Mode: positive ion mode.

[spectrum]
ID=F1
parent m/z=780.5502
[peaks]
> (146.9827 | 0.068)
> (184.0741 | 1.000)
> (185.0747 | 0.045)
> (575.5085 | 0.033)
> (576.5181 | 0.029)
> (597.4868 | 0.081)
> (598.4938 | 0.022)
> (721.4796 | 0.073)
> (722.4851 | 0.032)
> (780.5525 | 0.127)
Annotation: Tentative composition C42H80NNaO8P+. Retention 8.5 min.

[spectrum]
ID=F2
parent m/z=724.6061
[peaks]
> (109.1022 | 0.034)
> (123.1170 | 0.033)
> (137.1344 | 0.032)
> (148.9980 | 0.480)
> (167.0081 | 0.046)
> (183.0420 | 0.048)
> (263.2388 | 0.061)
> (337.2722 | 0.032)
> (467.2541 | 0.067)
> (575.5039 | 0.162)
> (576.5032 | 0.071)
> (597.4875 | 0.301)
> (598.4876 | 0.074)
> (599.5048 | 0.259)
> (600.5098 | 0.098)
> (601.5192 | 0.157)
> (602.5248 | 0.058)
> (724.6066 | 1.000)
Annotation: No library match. No formula scored well. Small ions: 123.1170 C9H15+, 109.1022 C8H13+. Retention 9.6 min.

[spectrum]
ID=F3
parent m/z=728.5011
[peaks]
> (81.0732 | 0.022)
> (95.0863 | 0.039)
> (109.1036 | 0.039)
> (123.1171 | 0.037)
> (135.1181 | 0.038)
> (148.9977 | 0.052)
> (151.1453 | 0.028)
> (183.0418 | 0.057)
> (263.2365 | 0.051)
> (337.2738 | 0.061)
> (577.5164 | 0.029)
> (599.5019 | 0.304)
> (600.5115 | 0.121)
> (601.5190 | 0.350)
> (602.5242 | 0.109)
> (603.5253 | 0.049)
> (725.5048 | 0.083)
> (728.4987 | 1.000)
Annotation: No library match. No formula scored well. Small ions: 123.1171 C9H15+, 95.0863 C7H11+. Retention 9.7 min.

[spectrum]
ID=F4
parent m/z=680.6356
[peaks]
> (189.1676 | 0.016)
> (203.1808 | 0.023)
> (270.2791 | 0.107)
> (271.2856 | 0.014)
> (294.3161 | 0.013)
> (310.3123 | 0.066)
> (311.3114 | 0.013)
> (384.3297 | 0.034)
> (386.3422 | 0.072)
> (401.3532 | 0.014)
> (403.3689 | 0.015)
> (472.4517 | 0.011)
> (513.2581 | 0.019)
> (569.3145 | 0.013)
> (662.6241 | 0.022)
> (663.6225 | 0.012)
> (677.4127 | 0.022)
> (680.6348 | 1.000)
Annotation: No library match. Candidate ion formulas, none certain: C46H82NO2+ (49% of fragment height). Neutral losses: H2O to 662.6241. Retention 11.1 min.

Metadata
Acquired on: maXis
Run type: blank
Method: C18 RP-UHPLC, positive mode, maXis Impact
Study: GFOP - Food - Plate12 fruit vegetable
